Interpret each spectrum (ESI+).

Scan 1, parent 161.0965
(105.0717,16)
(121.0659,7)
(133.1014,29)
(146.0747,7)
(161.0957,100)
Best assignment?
Tentative composition C11H13O+. The call may need more than this one scan. Elutes at 6.0 min.

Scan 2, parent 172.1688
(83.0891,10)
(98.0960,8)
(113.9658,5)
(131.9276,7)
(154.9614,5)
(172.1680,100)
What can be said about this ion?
C10H22NO+; most likely C10H21NO as [M+H]+. No structure assigned. Elutes at 5.7 min.

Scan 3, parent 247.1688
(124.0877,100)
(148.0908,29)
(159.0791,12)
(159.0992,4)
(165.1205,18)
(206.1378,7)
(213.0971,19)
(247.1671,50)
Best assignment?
Tentative composition C16H23O2+. Elutes at 5.9 min.
Assigned peaks: 159.0791: C11H11O+ (loss of C5H12O); 247.1671: precursor

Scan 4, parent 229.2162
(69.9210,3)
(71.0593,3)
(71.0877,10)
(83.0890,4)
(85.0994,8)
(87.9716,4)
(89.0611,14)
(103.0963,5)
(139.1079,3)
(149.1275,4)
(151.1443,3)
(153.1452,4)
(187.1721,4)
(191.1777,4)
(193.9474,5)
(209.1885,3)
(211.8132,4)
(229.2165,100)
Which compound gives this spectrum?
C14H29O2+; most likely C14H28O2 as [M+H]+. No structure assigned. Elutes at 6.9 min.

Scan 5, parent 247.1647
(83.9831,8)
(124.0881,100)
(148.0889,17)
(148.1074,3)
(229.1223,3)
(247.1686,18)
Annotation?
Tentative composition C12H19N6+. This scan alone may not settle the call. Elutes at 7.2 min.

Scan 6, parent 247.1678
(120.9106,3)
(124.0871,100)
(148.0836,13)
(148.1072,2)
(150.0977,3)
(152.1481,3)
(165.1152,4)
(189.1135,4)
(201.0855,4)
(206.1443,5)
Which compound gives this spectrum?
Tentative composition C12H19N6+. This scan alone may not settle the call. Elutes at 7.4 min.
Assigned peaks: 124.0871: C6H10N3+

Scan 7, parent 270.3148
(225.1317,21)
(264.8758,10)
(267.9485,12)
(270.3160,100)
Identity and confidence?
Composition C18H40N+; not identified further. Elutes at 5.4 min.

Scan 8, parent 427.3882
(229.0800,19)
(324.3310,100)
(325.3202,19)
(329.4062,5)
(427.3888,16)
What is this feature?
Composition C25H51N2O3+; not identified further. This scan alone may not settle the call. Much of the strong signal is not assigned to this ion. Elutes at 6.3 min.

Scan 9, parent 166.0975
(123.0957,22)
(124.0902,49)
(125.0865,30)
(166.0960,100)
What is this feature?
Tentative composition C8H12N3O+. This scan alone may not settle the call. Much of the strong signal is not assigned to this ion. Elutes at 6.7 min.

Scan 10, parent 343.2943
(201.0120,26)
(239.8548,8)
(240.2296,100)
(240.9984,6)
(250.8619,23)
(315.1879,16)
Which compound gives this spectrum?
Tentative composition C19H39N2O3+. This scan alone may not settle the call. Much of the strong signal is not assigned to this ion. Elutes at 4.5 min.

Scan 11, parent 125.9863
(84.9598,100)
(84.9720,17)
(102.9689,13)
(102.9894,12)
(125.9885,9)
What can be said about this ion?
Tentative composition C3H6Cl2N+. This scan alone may not settle the call. Elutes at 1.4 min.
Assigned peaks: 84.9598: CH3Cl2+ (loss of C2H3N)

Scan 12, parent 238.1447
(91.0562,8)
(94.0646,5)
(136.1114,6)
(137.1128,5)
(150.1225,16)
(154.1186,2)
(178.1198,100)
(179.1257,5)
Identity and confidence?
By mass alone: 136.1114 C9H14N+, 94.0646 C6H8N+. No formula scored well. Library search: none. Elutes at 4.4 min.

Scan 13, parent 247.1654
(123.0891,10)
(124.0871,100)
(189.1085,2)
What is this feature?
Composition C12H19N6+; not identified further. This scan alone may not settle the call. Elutes at 5.3 min.
Assigned peaks: 124.0871: C6H10N3+

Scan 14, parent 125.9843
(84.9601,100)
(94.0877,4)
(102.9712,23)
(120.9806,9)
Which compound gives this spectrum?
Reads as calcium adduct ion (CaC3H4NO2+). Elutes at 1.2 min.

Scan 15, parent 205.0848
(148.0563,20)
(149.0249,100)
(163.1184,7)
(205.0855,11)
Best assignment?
Tentative composition C12H13O3+. This scan alone may not settle the call. Much of the strong signal is not assigned to this ion. Elutes at 6.2 min.

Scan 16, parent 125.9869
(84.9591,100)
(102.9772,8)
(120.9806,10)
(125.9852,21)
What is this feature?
Likely inorganic or metal-containing ion. Elutes at 1.9 min.

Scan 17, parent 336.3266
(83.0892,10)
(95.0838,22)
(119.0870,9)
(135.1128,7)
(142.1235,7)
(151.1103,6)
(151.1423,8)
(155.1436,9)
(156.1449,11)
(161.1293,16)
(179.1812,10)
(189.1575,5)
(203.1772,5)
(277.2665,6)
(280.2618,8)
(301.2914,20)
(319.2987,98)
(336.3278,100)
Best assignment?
Tentative composition C22H42NO+. Elutes at 6.7 min.
Assigned peaks: 142.1235: C8H16NO+; 151.1103: C10H15O+; 155.1436: C10H19O+; 280.2618: C18H34NO+ (loss of C4H8); 319.2987: C22H39O+ (loss of NH3); 336.3278: precursor

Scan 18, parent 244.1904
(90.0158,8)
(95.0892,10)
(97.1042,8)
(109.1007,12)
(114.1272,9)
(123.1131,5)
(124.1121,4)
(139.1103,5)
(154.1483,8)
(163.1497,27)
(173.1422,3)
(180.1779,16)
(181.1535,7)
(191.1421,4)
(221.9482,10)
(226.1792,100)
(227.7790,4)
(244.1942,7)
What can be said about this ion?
Tentatively N-Undecanoylglycine, CCCCCCCCCCC(=O)NCC(=O)O or a related isomer (C13H25NO3, [M+H]+). Elutes at 4.0 min.
Assigned peaks: 109.1007: C8H13+; 114.1272: C7H16N+; 139.1103: C9H15O+; 226.1792: C13H24NO2+ (loss of H2O)
Candidates for C13H25NO3 [M+H]+, with the chance of each: N-Undecanoylglycine, CCCCCCCCCCC(=O)NCC(=O)O, p=52%; something else, p=48%

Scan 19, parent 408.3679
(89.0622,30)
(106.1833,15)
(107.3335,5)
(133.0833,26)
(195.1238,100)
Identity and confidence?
Tentative composition C22H50NO5+. This scan alone may not settle the call. Elutes at 7.2 min.
Assigned peaks: 195.1238: C8H19O5+
Candidates for C22H46O5 [M+NH4]+, with the chance of each: 2-[2-[2-(2-tetradecoxyethoxy)ethoxy]ethoxy]ethanol, CCCCCCCCCCCCCCOCCOCCOCCOCCO, p=25%; something else, p=75%

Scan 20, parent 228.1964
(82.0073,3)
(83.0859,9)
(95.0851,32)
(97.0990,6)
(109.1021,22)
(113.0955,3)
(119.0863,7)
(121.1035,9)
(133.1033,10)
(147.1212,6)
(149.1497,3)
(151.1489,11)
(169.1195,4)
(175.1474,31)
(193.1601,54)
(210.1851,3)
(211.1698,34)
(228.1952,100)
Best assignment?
Composition C13H26NO2+; not identified further. Elutes at 4.3 min.
Assigned peaks: 83.0859: C6H11+; 95.0851: C7H11+; 109.1021: C8H13+; 113.0955: C7H13O+; 119.0863: C9H11+; 151.1489: C11H19+ (loss of C2H7NO2); 175.1474: C13H19+ (loss of 2 H2O + NH3); 210.1851: C13H24NO+ (loss of H2O); 211.1698: C13H23O2+ (loss of NH3); 228.1952: precursor

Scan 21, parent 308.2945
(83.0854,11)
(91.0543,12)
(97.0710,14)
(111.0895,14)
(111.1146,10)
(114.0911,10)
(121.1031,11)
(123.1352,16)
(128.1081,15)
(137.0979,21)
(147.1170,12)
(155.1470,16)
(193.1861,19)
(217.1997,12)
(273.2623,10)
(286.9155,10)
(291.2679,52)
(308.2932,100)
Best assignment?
Probably FA 20:2 amide, C20H37NO, as [M+H]+. Elutes at 7.3 min.

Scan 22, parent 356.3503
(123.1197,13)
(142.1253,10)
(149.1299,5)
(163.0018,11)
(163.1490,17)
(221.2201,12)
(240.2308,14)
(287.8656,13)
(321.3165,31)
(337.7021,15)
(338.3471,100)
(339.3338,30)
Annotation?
Tentative composition C22H46NO2+. This scan alone may not settle the call. Much of the strong signal is not assigned to this ion. Elutes at 7.1 min.

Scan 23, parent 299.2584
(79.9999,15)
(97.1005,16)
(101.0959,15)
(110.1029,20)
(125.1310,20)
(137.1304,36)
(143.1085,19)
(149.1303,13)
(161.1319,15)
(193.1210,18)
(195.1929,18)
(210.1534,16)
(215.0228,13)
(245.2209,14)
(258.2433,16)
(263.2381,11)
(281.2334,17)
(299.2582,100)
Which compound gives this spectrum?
C18H35O3+; most likely C18H34O3 as [M+H]+. No structure assigned. Much of the strong signal is not assigned to this ion. Elutes at 6.5 min.

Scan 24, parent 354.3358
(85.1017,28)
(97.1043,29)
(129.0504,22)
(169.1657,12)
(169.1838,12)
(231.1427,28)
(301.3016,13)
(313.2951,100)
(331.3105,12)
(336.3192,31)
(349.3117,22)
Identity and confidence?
Tentative composition C22H44NO2+. Elutes at 7.4 min.

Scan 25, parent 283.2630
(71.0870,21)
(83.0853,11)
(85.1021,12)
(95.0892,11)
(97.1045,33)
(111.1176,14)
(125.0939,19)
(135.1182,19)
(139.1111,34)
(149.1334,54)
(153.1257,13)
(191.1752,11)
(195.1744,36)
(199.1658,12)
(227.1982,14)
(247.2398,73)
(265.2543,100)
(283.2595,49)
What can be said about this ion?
Composition C18H35O2+; not identified further. This scan alone may not settle the call. Elutes at 6.4 min.

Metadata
MS platform: Maxis II qTOF
Run type: blank
Method: Maxis II qTOF
Study: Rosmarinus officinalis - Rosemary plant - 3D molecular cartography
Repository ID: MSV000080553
